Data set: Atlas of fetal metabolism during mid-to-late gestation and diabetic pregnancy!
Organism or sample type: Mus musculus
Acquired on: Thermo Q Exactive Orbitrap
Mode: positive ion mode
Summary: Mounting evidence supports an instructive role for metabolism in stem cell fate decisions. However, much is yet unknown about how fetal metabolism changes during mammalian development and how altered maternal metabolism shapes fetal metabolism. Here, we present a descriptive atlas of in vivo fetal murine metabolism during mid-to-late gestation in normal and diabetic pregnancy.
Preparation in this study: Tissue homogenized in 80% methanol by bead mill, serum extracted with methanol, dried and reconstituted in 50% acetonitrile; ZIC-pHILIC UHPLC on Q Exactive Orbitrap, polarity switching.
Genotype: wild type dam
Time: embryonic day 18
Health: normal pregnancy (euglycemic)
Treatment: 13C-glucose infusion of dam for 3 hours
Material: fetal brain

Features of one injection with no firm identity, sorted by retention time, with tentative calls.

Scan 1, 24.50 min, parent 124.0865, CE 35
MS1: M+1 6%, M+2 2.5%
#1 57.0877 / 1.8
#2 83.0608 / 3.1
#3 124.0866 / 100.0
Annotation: Composition C6H10N3+; not identified further. Likely class: Diazines. This scan alone may not settle the call.
Peaks: 83.0608 C4H7N2+; 124.0866 precursor

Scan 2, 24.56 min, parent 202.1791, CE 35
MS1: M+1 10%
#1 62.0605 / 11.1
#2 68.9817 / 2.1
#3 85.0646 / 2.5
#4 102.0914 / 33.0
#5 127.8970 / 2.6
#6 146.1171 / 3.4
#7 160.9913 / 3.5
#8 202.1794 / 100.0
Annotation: [M+H]+ of C11H23NO2, probably 4-Hydroxy-1-(2-hydroxyethyl)-2,2,6,6-tetramethylpiperidine, CC1(C)CC(O)CC(C)(C)N1CCO.
Ranked candidates for C11H23NO2 [M+H]+: 0.77 4-Hydroxy-1-(2-hydroxyethyl)-2,2,6,6-tetramethylpiperidine, CC1(C)CC(O)CC(C)(C)N1CCO; 0.04 1-(2-hydroxyethyl)-2,2,5,6-tetramethylpiperidin-4-ol, CC1C(O)CC(C)(C)N(CCO)C1C; 0.04 1-(2-hydroxyethyl)-2,2,5,5-tetramethylpiperidin-4-ol, CC1(C)CN(CCO)C(C)(C)CC1O; 0.15 not listed
Peaks: 62.0605 C2H8NO+; 85.0646 C5H9O+; 102.0914 C5H12NO+; 146.1171 C7H16NO2+; 202.1794 precursor

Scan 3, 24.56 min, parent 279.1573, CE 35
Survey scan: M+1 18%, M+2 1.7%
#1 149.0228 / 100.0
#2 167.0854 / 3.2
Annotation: [M+H]+ of C16H22O4; a weak lead is Dibutyl phthalate, CCCCOC(=O)c1ccccc1C(=O)OCCCC or something close to it.
Ranked candidates for C16H22O4 [M+H]+: 0.54 Dibutyl phthalate, CCCCOC(=O)c1ccccc1C(=O)OCCCC; 0.11 Diisobutyl phthalate, CC(C)COC(=O)c1ccccc1C(=O)OCC(C)C; 0.35 not listed
Peaks: 149.0228 C8H5O3+

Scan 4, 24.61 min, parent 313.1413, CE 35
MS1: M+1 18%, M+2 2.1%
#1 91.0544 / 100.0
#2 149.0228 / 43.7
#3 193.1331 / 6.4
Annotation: Likely Benzyl butyl phthalate, CCCCOC(=O)c1ccccc1C(=O)OCc1ccccc1 or a close isomer (C19H20O4, [M+H]+).
Ranked candidates for C19H20O4 [M+H]+: 0.86 Benzyl butyl phthalate, CCCCOC(=O)c1ccccc1C(=O)OCc1ccccc1; 0.14 not listed
Peaks: 91.0544 C7H7+; 149.0228 C8H5O3+

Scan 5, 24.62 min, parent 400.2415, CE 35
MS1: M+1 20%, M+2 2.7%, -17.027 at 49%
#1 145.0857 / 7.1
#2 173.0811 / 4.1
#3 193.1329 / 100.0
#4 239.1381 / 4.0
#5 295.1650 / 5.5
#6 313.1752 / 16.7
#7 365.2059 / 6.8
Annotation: Formula candidates: C19H34N3O6+ (91% of fragment height). The first would be C19H33N3O6 as [M+H]+. Under C19H34N3O6+: fragments: 365.2059 C19H29N2O5+, 313.1752 C15H25N2O5+, 295.1650 C15H23N2O4+, 239.1381 C12H19N2O3+, 193.1329 C11H17N2O+, 173.0811 C8H13O4+, 145.0857 C7H13O3+.

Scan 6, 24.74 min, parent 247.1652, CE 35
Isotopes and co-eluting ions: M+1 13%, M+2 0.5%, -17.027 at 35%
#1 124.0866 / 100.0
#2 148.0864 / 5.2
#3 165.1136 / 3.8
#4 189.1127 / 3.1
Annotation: Tentative composition C12H19N6+.
Peaks: 124.0866 C6H10N3+; 148.0864 C8H10N3+

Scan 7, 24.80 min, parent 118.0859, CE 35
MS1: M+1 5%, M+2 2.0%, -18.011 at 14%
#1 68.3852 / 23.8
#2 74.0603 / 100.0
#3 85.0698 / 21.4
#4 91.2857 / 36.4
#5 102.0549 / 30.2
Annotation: Composition C5H12NO2+; not identified further.
Peaks: 74.0603 C3H8NO+; 102.0549 C4H8NO2+

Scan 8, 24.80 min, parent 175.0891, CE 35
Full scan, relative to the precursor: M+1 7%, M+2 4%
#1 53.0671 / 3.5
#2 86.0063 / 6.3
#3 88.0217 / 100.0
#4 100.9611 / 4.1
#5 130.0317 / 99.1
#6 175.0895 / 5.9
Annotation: Tentatively N,N-dimethylmorpholine-4-carbothioamide, CN(C)C(=S)N1CCOCC1 (C7H14N2OS, [M+H]+).
Ranked candidates for C7H14N2OS [M+H]+: 0.59 N,N-dimethylmorpholine-4-carbothioamide, CN(C)C(=S)N1CCOCC1; 0.41 not listed
Peaks: 86.0063 C3H4NS+; 88.0217 C3H6NS+; 130.0317 C5H8NOS+; 175.0895 precursor

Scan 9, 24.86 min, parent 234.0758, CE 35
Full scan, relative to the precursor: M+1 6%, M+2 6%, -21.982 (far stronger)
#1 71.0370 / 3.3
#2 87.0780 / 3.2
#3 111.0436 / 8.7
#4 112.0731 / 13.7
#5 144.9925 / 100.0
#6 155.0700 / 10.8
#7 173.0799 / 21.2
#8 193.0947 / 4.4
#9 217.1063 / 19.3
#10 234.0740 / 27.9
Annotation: Tentatively C[N+](C)(CCO)CCCS(=O)(=O)[O-] (C7H17NO4S, [M+Na]+).
Ranked candidates for C7H17NO4S [M+Na]+: 0.59 C[N+](C)(CCO)CCCS(=O)(=O)[O-]; 0.41 not listed
Peaks: 111.0436 C6H7O2+; 112.0731 C4H11NNaO+; 144.9925 C3H6NaO3S+; 234.0740 precursor

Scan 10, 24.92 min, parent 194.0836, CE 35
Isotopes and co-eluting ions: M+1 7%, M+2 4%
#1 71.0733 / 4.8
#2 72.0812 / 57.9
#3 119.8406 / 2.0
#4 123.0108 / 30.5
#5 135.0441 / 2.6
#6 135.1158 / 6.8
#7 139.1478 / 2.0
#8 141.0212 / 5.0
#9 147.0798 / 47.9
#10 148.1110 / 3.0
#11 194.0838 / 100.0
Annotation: Ion C7H16NO3S+, likely [M+H-H2O]+ of C7H17NO4S; structure open. This scan alone may not settle the call.
Ranked candidates for C7H17NO4S [M+H-H2O]+: 0.32 3-[2-hydroxypropyl(methyl)amino]propane-1-sulfonic acid, CC(O)CN(C)CCCS(=O)(=O)O; 0.68 not listed
Peaks: 72.0812 C4H10N+; 123.0108 C3H7O3S+; 194.0838 precursor

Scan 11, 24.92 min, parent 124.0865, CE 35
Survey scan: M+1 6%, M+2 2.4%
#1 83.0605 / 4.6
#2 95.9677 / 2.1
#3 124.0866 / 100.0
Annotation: Composition C6H10N3+; not identified further. This scan alone may not settle the call.
Peaks: 83.0605 C4H7N2+; 124.0866 precursor

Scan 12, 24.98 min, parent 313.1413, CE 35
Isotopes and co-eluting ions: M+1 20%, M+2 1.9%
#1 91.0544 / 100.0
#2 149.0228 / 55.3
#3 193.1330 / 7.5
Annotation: Likely Benzyl butyl phthalate, CCCCOC(=O)c1ccccc1C(=O)OCc1ccccc1 or a close isomer (C19H20O4, [M+H]+).
Ranked candidates for C19H20O4 [M+H]+: 0.86 Benzyl butyl phthalate, CCCCOC(=O)c1ccccc1C(=O)OCc1ccccc1; 0.14 not listed
Peaks: 91.0544 C7H7+; 149.0228 C8H5O3+

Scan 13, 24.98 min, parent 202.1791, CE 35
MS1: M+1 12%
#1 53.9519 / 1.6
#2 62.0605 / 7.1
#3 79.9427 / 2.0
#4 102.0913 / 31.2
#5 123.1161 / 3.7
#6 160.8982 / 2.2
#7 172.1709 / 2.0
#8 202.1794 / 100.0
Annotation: [M+H]+ of C11H23NO2, probably 4-Hydroxy-1-(2-hydroxyethyl)-2,2,6,6-tetramethylpiperidine, CC1(C)CC(O)CC(C)(C)N1CCO. Likely class: Piperidines.
Ranked candidates for C11H23NO2 [M+H]+: 0.77 4-Hydroxy-1-(2-hydroxyethyl)-2,2,6,6-tetramethylpiperidine, CC1(C)CC(O)CC(C)(C)N1CCO; 0.04 1-(2-hydroxyethyl)-2,2,5,6-tetramethylpiperidin-4-ol, CC1C(O)CC(C)(C)N(CCO)C1C; 0.04 1-(2-hydroxyethyl)-2,2,5,5-tetramethylpiperidin-4-ol, CC1(C)CN(CCO)C(C)(C)CC1O; 0.15 not listed
Peaks: 62.0605 C2H8NO+; 102.0913 C5H12NO+; 123.1161 C9H15+; 202.1794 precursor

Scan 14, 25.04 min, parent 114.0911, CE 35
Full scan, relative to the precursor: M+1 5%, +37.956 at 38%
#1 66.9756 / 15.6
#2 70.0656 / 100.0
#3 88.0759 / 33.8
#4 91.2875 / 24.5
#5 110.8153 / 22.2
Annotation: Tentative composition C6H12NO+.
Peaks: 70.0656 C4H8N+; 88.0759 C4H10NO+

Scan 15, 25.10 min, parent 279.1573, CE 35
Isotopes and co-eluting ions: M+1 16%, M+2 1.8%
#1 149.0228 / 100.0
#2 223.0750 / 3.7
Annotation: Ion C16H23O4+, likely [M+H]+ of C16H22O4; structure open. Likely class: Benzene and substituted derivatives.
Ranked candidates for C16H22O4 [M+H]+: 0.29 Diisobutyl phthalate, CC(C)COC(=O)c1ccccc1C(=O)OCC(C)C; 0.08 Dibutyl phthalate, CCCCOC(=O)c1ccccc1C(=O)OCCCC; 0.04 MEHP, CCCCC(CC)COC(=O)c1ccccc1C(=O)O; 0.59 not listed
Peaks: 149.0228 C8H5O3+

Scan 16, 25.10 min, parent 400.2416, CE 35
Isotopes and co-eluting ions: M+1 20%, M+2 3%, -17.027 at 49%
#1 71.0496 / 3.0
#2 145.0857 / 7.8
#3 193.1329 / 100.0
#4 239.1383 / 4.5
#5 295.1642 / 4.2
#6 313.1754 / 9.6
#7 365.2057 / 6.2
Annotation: Formula candidates: C19H34N3O6+ (95% of fragment height). The first would be C19H33N3O6 as [M+H]+. Under C19H34N3O6+: peaks explained: 365.2057 C19H29N2O5+, 313.1754 C15H25N2O5+, 295.1642 C15H23N2O4+, 239.1383 C12H19N2O3+, 193.1329 C11H17N2O+, 145.0857 C7H13O3+.

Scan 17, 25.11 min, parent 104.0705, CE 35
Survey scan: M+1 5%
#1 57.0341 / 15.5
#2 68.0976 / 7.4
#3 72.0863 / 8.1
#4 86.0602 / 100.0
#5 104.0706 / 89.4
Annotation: Tentative composition C4H10NO2+.
Peaks: 57.0341 C3H5O+; 86.0602 C4H8NO+; 104.0706 precursor

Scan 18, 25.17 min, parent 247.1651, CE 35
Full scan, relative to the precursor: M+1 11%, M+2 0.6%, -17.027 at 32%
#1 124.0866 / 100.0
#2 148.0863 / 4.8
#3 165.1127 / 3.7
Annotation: Tentative composition C12H19N6+.
Peaks: 124.0866 C6H10N3+; 148.0863 C8H10N3+

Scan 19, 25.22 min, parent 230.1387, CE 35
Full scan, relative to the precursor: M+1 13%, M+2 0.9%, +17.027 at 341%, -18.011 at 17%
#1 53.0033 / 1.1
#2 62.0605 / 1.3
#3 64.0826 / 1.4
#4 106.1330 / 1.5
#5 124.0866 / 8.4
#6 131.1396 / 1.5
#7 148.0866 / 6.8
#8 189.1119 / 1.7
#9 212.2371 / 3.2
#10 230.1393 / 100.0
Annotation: Composition C12H16N5+; not identified further. This scan alone may not settle the call.
Peaks: 124.0866 C6H10N3+; 148.0866 C8H10N3+; 230.1393 precursor

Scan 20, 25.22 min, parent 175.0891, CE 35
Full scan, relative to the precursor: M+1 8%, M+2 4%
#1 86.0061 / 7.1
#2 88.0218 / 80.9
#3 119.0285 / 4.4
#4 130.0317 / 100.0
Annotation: Tentatively N,N-dimethylmorpholine-4-carbothioamide, CN(C)C(=S)N1CCOCC1 (C7H14N2OS, [M+H]+).
Ranked candidates for C7H14N2OS [M+H]+: 0.59 N,N-dimethylmorpholine-4-carbothioamide, CN(C)C(=S)N1CCOCC1; 0.41 not listed
Peaks: 86.0061 C3H4NS+; 88.0218 C3H6NS+; 130.0317 C5H8NOS+

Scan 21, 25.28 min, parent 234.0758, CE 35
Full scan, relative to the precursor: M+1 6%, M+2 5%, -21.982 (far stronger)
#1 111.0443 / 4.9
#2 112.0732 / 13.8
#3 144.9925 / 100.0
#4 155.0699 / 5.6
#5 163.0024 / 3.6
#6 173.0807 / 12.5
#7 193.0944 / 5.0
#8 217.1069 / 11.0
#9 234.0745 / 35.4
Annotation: Tentatively C[N+](C)(CCO)CCCS(=O)(=O)[O-] (C7H17NO4S, [M+Na]+).
Ranked candidates for C7H17NO4S [M+Na]+: 0.59 C[N+](C)(CCO)CCCS(=O)(=O)[O-]; 0.41 not listed
Peaks: 111.0443 C6H7O2+; 112.0732 C4H11NNaO+; 144.9925 C3H6NaO3S+; 234.0745 precursor

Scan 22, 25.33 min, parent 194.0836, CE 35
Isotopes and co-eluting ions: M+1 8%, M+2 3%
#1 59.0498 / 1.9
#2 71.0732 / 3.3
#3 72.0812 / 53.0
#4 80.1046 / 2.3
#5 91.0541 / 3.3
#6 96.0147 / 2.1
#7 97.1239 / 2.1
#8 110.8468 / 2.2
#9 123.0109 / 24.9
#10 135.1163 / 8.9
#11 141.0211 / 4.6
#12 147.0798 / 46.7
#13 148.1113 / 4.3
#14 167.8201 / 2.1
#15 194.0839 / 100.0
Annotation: Ion C7H16NO3S+, likely [M+H-H2O]+ of C7H17NO4S; structure open. This scan alone may not settle the call.
Ranked candidates for C7H17NO4S [M+H-H2O]+: 0.32 3-[2-hydroxypropyl(methyl)amino]propane-1-sulfonic acid, CC(O)CN(C)CCCS(=O)(=O)O; 0.68 not listed
Peaks: 72.0812 C4H10N+; 91.0541 C7H7+; 123.0109 C3H7O3S+; 194.0839 precursor

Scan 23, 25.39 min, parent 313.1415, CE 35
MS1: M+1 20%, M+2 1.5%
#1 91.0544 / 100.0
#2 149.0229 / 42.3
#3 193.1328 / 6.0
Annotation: Likely Benzyl butyl phthalate, CCCCOC(=O)c1ccccc1C(=O)OCc1ccccc1 or a close isomer (C19H20O4, [M+H]+).
Ranked candidates for C19H20O4 [M+H]+: 0.86 Benzyl butyl phthalate, CCCCOC(=O)c1ccccc1C(=O)OCc1ccccc1; 0.14 not listed
Peaks: 91.0544 C7H7+; 149.0229 C8H5O3+

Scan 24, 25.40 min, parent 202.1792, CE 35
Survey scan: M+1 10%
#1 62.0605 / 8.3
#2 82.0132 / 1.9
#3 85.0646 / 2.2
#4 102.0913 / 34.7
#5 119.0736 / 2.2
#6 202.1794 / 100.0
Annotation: [M+H]+ of C11H23NO2, probably 4-Hydroxy-1-(2-hydroxyethyl)-2,2,6,6-tetramethylpiperidine, CC1(C)CC(O)CC(C)(C)N1CCO. Likely class: Piperidines.
Ranked candidates for C11H23NO2 [M+H]+: 0.78 4-Hydroxy-1-(2-hydroxyethyl)-2,2,6,6-tetramethylpiperidine, CC1(C)CC(O)CC(C)(C)N1CCO; 0.04 1-(2-hydroxyethyl)-2,2,5,6-tetramethylpiperidin-4-ol, CC1C(O)CC(C)(C)N(CCO)C1C; 0.04 1-(2-hydroxyethyl)-2,2,5,5-tetramethylpiperidin-4-ol, CC1(C)CN(CCO)C(C)(C)CC1O; 0.14 not listed
Peaks: 62.0605 C2H8NO+; 85.0646 C5H9O+; 102.0913 C5H12NO+; 202.1794 precursor

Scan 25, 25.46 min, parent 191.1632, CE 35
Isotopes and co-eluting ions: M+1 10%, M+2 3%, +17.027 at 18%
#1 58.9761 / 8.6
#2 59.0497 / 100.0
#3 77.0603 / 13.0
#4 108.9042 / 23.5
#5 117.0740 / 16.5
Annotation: Ion C10H23O3+, likely [M+H]+ of C10H22O3; structure open. Likely class: Organooxygen compounds.
Peaks: 59.0497 C3H7O+; 77.0603 C3H9O2+
